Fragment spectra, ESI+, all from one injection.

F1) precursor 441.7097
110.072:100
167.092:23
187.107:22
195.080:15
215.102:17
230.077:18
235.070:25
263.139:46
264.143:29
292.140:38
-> Small ions: 167.092 C6H15O5+, 110.072 C5H8N3+. Possible markers: 110.072 (histidine immonium). No confident formula. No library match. RT 195 s.

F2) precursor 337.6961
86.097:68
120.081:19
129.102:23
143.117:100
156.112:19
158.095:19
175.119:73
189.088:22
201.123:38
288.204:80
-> Small ions: 120.081 C8H10N+, 86.097 C5H12N+. Possible markers: 120.081 (phenylalanine immonium), 86.097 (leucine or isoleucine immonium). No confident formula. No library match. RT 192 s.

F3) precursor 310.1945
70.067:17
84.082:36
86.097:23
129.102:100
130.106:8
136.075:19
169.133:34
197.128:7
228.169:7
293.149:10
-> Small ions: 86.097 C5H12N+. Possible markers: 86.097 (leucine or isoleucine immonium). No confident formula. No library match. RT 193 s.

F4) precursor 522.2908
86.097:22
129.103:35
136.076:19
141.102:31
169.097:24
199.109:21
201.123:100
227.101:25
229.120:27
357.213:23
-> Small ions: 136.076 C8H10NO+, 129.103 C6H13N2O+, 86.097 C5H12N+. Possible markers: 136.076 (tyrosine immonium), 86.097 (leucine or isoleucine immonium). No confident formula. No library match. RT 201 s.

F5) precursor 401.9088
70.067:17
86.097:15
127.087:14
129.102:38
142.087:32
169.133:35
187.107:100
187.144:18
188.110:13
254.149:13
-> Small ions: 142.087 C7H12NO2+, 127.087 C6H11N2O+, 86.097 C5H12N+. No confident formula. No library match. RT 193 s.

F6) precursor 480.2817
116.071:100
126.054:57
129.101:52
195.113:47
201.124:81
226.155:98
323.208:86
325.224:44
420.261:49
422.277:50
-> Ion C23H38N5O6+, likely [M+H]+ of C23H37N5O6; structure open. This scan alone may not settle the call. RT 202 s.
Possible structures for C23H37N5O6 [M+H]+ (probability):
  0.40 CCC(C)C(NC(=O)C1CCCN1C(=O)CNC(=O)C1CCCN1)C(=O)N1CCCC1C(=O)O
  0.60 other
Peak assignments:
  m/z 422.277 C21H36N5O4+ (C2H2O2 lost)
  m/z 420.261 C21H34N5O4+ (C2H4O2 lost)
  m/z 325.224 C16H29N4O3+
  m/z 323.208 C16H27N4O3+
  m/z 201.124 C9H17N2O3+
  m/z 195.113 C10H15N2O2+
  m/z 126.054 C4H6N4O+•
  m/z 116.071 C5H10NO2+

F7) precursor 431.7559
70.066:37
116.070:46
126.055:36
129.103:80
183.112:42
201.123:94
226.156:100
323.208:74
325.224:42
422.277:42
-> Small ions: 129.103 C6H13N2O+, 126.055 C6H8NO2+. No confident formula. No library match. RT 201 s.

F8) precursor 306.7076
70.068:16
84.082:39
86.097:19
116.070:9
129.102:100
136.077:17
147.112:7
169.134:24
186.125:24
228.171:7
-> Small ions: 86.097 C5H12N+. Possible markers: 86.097 (leucine or isoleucine immonium). No confident formula. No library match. RT 194 s.

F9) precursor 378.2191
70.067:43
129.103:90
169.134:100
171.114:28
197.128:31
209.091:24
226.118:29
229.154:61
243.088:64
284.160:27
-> Small ions: 171.114 C8H15N2O2+, 129.103 C6H13N2O+. No confident formula. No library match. RT 196 s.

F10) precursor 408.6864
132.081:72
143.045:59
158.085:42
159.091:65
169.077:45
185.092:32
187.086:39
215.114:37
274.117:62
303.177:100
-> Small ions: 143.045 C5H7N2O3+, 132.081 C9H10N+. No confident formula. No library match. RT 188 s.

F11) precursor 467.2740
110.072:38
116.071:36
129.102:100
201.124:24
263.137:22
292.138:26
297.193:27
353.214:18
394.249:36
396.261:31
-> Small ions: 129.102 C6H13N2O+, 116.071 C5H10NO2+, 110.072 C5H8N3+. Possible markers: 110.072 (histidine immonium). No confident formula. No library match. RT 200 s.

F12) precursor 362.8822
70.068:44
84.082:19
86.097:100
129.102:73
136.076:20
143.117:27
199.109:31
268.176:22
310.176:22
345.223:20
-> Small ions: 136.076 C8H10NO+, 86.097 C5H12N+. Possible markers: 136.076 (tyrosine immonium), 86.097 (leucine or isoleucine immonium). No confident formula. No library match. RT 193 s.

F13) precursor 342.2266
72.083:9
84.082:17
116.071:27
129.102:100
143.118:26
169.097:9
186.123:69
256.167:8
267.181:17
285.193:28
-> Tentative composition C18H32NO5+. This spectrum alone may not be enough to confirm it. RT 201 s.

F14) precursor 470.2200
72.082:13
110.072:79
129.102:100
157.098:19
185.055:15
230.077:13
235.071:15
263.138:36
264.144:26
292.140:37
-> Small ions: 157.098 C7H13N2O2+, 129.102 C6H13N2O+, 110.072 C5H8N3+. Possible markers: 110.072 (histidine immonium). No confident formula. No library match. RT 201 s.

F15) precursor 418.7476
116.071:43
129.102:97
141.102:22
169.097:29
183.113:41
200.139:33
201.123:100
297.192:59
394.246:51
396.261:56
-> Small ions: 129.102 C6H13N2O+, 116.071 C5H10NO2+. No confident formula. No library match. RT 193 s.

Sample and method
Source given for the study: food metagenome
MS platform: maXis
This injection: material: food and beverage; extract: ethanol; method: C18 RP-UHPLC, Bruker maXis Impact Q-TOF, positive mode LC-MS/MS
Project: Global Foodomics dataset 3500
